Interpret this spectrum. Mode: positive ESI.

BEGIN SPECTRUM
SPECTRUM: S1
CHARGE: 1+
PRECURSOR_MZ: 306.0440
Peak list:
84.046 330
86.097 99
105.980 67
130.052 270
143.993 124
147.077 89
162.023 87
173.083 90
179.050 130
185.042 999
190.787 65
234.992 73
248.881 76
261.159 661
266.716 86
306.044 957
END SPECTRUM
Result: Formula: undetermined. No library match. RT = 0.7 min

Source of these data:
Organism: Zea mays
Instrument: Q-Exactive
Method: Q-Exactive LC-MS/MS
Title: 3D-Maize I
Tags: Maize, Metabolomics, LC-MS/MS
